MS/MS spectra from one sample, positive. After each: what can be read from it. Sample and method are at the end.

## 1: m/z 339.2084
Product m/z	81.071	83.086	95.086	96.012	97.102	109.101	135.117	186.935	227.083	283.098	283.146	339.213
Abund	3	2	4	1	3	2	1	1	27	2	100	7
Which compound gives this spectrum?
Tentative composition C21H27N2O2+. This scan alone may not settle the call. Retention 89 s. Collision energy 25.
Annotated peaks: 283.146 = C17H19N2O2+ | 227.083 = C13H11N2O2+

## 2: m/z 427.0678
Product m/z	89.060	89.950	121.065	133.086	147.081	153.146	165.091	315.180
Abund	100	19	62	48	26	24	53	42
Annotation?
Small ions: 133.086 C6H13O3+, 121.065 C8H9O+, 89.060 C4H9O2+. Retention 85 s. Collision energy 25.

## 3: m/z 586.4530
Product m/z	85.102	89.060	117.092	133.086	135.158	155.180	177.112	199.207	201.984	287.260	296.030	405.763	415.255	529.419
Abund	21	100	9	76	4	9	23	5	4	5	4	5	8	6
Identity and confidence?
[M+NH4]+ of C29H60O10; a weak lead is CCCCCCCCCCCOCCOCCOCCOCCOCCOCCOCCOCCOCCO or something close to it. Retention 90 s. Collision energy 25.
Annotated peaks: 415.255 = C18H39O10+ | 287.260 = C17H35O3+ | 199.207 = C13H27O+ | 155.180 = C11H23+ | 133.086 = C6H13O3+ | 117.092 = C6H13O2+ | 89.060 = C4H9O2+ | 85.102 = C6H13+
Candidates for C29H60O10 [M+NH4]+, with the chance of each: CCCCCCCCCCCOCCOCCOCCOCCOCCOCCOCCOCCOCCO, p=0.69 | something else, p=0.31

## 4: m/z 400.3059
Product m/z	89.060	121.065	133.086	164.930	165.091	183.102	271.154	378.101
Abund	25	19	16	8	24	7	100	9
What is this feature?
Likely Triton X-45(n=4), CC(C)(C)CC(C)(C)c1ccc(OCCOCCOCCOCCO)cc1 (C22H38O5, [M+NH4]+). Likely class: Benzene and substituted derivatives. Retention 86 s. Collision energy 25.
Annotated peaks: 271.154 = C14H23O5+ | 183.102 = C10H15O3+ | 165.091 = C10H13O2+ | 121.065 = C8H9O+
Candidates for C22H38O5 [M+NH4]+, with the chance of each: Triton X-45(n=4), CC(C)(C)CC(C)(C)c1ccc(OCCOCCOCCOCCO)cc1, p=0.77 | something else, p=0.23

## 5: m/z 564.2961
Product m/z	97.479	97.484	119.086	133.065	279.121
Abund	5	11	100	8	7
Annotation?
Tentative composition C33H42NO7+. Retention 85 s. Collision energy 25.
Annotated peaks: 133.065 = C9H9O+ | 119.086 = C9H11+

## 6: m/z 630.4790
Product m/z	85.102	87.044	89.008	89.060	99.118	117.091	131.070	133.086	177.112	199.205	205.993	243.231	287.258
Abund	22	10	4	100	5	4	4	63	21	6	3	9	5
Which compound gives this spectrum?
[M+NH4]+ of C31H64O11; a weak lead is CCCCCCCCCCCOCCOCCOCCOCCOCCOCCOCCOCCOCCOCCO or something close to it. Retention 89 s. Collision energy 25.
Annotated peaks: 177.112 = C8H17O4+ | 133.086 = C6H13O3+ | 131.070 = C6H11O3+ | 117.091 = C6H13O2+ | 99.118 = C7H15+ | 89.060 = C4H9O2+ | 87.044 = C4H7O2+ | 85.102 = C6H13+
Candidates for C31H64O11 [M+NH4]+, with the chance of each: CCCCCCCCCCCOCCOCCOCCOCCOCCOCCOCCOCCOCCOCCO, p=0.58 | something else, p=0.42

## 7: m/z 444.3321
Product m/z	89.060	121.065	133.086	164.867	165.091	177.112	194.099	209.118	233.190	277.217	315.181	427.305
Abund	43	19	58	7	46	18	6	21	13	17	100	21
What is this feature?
The ion is C24H46NO6+. Retention 84 s. Collision energy 25.
Annotated peaks: 209.118 = C12H17O3+ | 165.091 = C10H13O2+ | 121.065 = C8H9O+

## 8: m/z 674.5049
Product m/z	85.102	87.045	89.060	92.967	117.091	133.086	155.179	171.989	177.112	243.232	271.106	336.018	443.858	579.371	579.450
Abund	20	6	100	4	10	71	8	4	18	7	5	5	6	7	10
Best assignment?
[M+NH4]+ of C33H68O12; a weak lead is CCCCCCCCCCCOCCOCCOCCOCCOCCOCCOCCOCCOCCOCCOCCO or something close to it. Retention 88 s. Collision energy 25.
Annotated peaks: 579.450 = C31H63O9+ | 177.112 = C8H17O4+ | 133.086 = C6H13O3+ | 117.091 = C6H13O2+ | 89.060 = C4H9O2+ | 87.045 = C4H7O2+ | 85.102 = C6H13+
Candidates for C33H68O12 [M+NH4]+, with the chance of each: CCCCCCCCCCCOCCOCCOCCOCCOCCOCCOCCOCCOCCOCCOCCO, p=0.59 | something else, p=0.41

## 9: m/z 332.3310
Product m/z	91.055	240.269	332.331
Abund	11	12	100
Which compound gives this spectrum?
Benzyl-dimethyl-tetradecylammonium, CCCCCCCCCCCCCC[N+](C)(C)Cc1ccccc1 or a close isomer (C23H42N, [M]+). Retention 87 s. Collision energy 25.

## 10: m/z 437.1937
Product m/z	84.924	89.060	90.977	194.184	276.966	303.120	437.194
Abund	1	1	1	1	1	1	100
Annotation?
Tentative composition C24H30NaO6+. This scan alone may not settle the call. Retention 92 s. Collision energy 25.

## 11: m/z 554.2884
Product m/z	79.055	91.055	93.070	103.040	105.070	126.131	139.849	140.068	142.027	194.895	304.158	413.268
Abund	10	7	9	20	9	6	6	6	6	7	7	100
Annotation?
Small ions: 105.070 C8H9+, 103.040 C4H7O3+, 93.070 C7H9+, 91.055 C7H7+. Retention 85 s. Collision energy 25.

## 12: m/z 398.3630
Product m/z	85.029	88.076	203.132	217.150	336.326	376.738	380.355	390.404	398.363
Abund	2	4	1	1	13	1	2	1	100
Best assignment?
The ion is C24H48NO3+. This scan alone may not settle the call. Retention 93 s. Collision energy 25.

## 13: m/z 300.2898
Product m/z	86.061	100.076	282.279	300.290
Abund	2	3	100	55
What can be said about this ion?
The ion is C18H38NO2+. Retention 90 s. Collision energy 25.

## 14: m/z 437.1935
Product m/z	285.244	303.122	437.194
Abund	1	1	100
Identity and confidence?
Tentative composition C24H30NaO6+. This scan alone may not settle the call. Retention 84 s. Collision energy 25.
Annotated peaks: 437.194 = C24H30NaO6+ (precursor) | 303.122 = C15H20NaO5+

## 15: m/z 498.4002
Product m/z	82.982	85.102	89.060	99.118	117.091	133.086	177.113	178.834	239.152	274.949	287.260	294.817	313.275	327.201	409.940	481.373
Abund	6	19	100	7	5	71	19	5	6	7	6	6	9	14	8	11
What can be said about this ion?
[M+NH4]+ of C25H52O8; a weak lead is CCCCCCCCCCCOCCOCCOCCOCCOCCOCCOCCO or something close to it. Retention 93 s. Collision energy 25.
Annotated peaks: 177.113 = C8H17O4+ | 133.086 = C6H13O3+ | 117.091 = C6H13O2+ | 99.118 = C7H15+ | 89.060 = C4H9O2+ | 85.102 = C6H13+
Candidates for C25H52O8 [M+NH4]+, with the chance of each: CCCCCCCCCCCOCCOCCOCCOCCOCCOCCOCCO, p=0.53 | something else, p=0.47

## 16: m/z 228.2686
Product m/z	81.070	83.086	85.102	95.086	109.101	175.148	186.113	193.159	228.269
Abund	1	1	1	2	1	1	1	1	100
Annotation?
Tentative composition C15H34N+. Retention 85 s. Collision energy 25.

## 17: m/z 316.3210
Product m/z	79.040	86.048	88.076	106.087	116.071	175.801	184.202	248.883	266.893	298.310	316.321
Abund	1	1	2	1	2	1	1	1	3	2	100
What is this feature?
Tentative composition C19H42NO2+. Retention 88 s. Collision energy 25.

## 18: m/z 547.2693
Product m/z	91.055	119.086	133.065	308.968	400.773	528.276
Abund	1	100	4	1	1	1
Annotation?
Formula candidates: C33H39O7+ (score 0.78, explains 81%). The first would be C33H38O7 as [M+H]+. Under C33H39O7+: main product ions: 133.065 C9H9O+, 119.086 C9H11+. Retention 85 s. Collision energy 25.

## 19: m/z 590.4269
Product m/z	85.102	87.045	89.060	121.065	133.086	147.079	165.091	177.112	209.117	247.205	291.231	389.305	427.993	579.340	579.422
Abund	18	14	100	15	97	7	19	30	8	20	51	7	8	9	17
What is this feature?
[M+NH4]+ of C31H56O9; best candidate, uncertain: CCCCCCCCCc1ccc(OCCOCCOCCOCCOCCOCCOCCOCCO)cc1. This scan alone may not settle the call. Retention 93 s. Collision energy 25.
Annotated peaks: 121.065 = C8H9O+ | 87.045 = C4H7O2+ | 85.102 = C6H13+
Candidates for C31H56O9 [M+NH4]+, with the chance of each: CCCCCCCCCc1ccc(OCCOCCOCCOCCOCCOCCOCCOCCO)cc1, p=0.59 | something else, p=0.41

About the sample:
Mass spectrometer: Thermo Q Exactive Orbitrap
This injection: method: positive ion mode; run type: pooled QC; chromatography: Reversed phase; ACQUITY UPLC CSH C18 (150 x 2.1mm,1.7um); material: Renal cancer cells (RCC4); sample source: Renal cancer cells (RCC4) Factor Value[Ion
Data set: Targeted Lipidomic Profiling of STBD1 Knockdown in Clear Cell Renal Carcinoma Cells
